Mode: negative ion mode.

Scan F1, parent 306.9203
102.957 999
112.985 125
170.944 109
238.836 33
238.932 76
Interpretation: Reads as inorganic or metal-containing ion. Estimated probability 0.80. Collision energy 15.

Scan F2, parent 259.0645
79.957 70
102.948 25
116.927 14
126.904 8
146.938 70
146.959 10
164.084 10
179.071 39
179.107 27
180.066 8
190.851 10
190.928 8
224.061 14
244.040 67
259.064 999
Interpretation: C11H15O5S-; most likely C11H16O5S as [M-H]-. No structure assigned. Estimated probability 0.80. Collision energy 20.
Possible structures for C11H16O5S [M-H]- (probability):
(2-tert-butyl-4-methoxyphenyl) hydrogen sulfate, COc1ccc(OS(=O)(=O)O)c(C(C)(C)C)c1: 0.17
none of these: 0.83
Annotated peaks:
m/z 164.084 C10H12O2-•
m/z 179.071 C10H11O3-
m/z 179.107 C11H15O2-
m/z 244.040 C10H12O5S-•
m/z 259.064 C11H15O5S- (precursor)

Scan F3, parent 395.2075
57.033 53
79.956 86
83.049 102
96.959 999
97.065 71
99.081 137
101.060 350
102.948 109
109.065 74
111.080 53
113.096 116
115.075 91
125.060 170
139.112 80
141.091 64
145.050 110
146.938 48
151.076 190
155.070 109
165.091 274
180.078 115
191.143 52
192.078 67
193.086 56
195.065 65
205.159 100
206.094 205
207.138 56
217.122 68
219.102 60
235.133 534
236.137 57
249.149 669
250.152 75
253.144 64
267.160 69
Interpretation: Best ion formula, uncertain: C21H31O7-. Estimated probability 0.59. Collision energy 50.
Annotated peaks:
m/z 57.033 C3H5O-
m/z 83.049 C5H7O-
m/z 97.065 C6H9O-
m/z 99.081 C6H11O-
m/z 101.060 C5H9O2-
m/z 109.065 C7H9O-
m/z 111.080 C7H11O-
m/z 113.096 C7H13O-
m/z 115.075 C6H11O2-
m/z 125.060 C7H9O2-
m/z 139.112 C9H15O-
m/z 141.091 C8H13O2-
m/z 145.050 C6H9O4-
m/z 151.076 C9H11O2-
m/z 155.070 C8H11O3-
m/z 165.091 C10H13O2-
m/z 180.078 C10H12O3-•
m/z 191.143 C13H19O-
m/z 193.086 C11H13O3-
m/z 195.065 C10H11O4-
m/z 205.159 C14H21O-
m/z 206.094 C12H14O3-•
m/z 207.138 C13H19O2-
m/z 217.122 C14H17O2-
m/z 219.102 C13H15O3-
m/z 235.133 C14H19O3-
m/z 249.149 C15H21O3-
m/z 253.144 C14H21O4-
m/z 267.160 C15H23O4-

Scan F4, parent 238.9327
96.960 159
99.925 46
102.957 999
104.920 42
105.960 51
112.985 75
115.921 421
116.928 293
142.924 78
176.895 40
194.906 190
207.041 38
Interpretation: Reads as inorganic or metal-containing ion. Estimated probability 0.80. Collision energy 40.

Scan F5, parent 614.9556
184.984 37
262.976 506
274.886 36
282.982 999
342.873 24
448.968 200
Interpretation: Reads as inorganic or metal-containing ion. Estimated probability 0.80. Collision energy 25.

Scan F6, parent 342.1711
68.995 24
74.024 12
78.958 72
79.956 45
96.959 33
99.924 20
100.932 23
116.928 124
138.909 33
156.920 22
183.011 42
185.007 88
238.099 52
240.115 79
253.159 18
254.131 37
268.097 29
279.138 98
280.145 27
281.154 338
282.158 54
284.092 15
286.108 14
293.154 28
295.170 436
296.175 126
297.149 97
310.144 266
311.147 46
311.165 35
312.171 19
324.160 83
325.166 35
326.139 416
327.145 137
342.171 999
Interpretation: C20H24NO4-; most likely C20H25NO4 as [M-H]-. No structure assigned. Class: Benzene and substituted derivatives. Estimated probability 0.99. Collision energy 50.
Annotated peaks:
m/z 238.099 C16H14O2-•
m/z 240.115 C16H16O2-•
m/z 253.159 C18H21O-
m/z 268.097 C16H14NO3-
m/z 279.138 C19H19O2-
m/z 281.154 C19H21O2-
m/z 297.149 C19H21O3-
m/z 310.144 C19H20NO3-
m/z 324.160 C20H22NO3-
m/z 326.139 C19H20NO4-
m/z 342.171 C20H24NO4- (precursor)

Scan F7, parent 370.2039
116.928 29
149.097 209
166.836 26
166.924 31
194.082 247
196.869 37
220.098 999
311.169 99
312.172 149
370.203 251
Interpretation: Best ion formula, uncertain: C22H28NO4-. Estimated probability 0.70. Collision energy 40.
Annotated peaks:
m/z 149.097 C10H13O-
m/z 194.082 C10H12NO3-
m/z 220.098 C12H14NO3-
m/z 312.172 C20H24O3-•
m/z 370.203 C22H28NO4- (precursor)

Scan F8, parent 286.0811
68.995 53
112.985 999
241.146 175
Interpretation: Tentative formulas, best first: C12H11F3N3O2- 0.16. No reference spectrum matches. Collision energy 10.

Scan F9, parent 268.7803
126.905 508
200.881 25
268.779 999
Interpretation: Reads as inorganic or metal-containing ion. Estimated probability 0.80. Collision energy 25.

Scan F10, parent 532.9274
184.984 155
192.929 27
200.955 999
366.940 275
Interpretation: Reads as inorganic or metal-containing ion. Estimated probability 0.80. Collision energy 25.

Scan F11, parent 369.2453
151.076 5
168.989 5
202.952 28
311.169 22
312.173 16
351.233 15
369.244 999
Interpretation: The ion is C24H33O3-. This scan alone may not settle the call. Collision energy 30.

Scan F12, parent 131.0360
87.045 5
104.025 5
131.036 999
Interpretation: Best ion formula, uncertain: C6H3N4-. This scan alone may not settle the call. Estimated probability 0.85. Collision energy 20.

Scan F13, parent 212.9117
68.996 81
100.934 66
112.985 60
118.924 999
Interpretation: Reads as inorganic or metal-containing ion. Estimated probability 0.80. Collision energy 40.

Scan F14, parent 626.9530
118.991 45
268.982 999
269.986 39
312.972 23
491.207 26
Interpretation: Reads as inorganic or metal-containing ion. Estimated probability 0.80. Collision energy 30.

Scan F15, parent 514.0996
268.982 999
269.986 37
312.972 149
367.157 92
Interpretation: Reads as inorganic or metal-containing ion. Estimated probability 0.80. Collision energy 20.

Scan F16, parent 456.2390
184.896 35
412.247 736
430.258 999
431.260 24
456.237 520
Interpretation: Best ion formula, uncertain: C26H34NO6-. Collision energy 20.

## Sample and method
Source given for the study: Homo sapiens
Dataset: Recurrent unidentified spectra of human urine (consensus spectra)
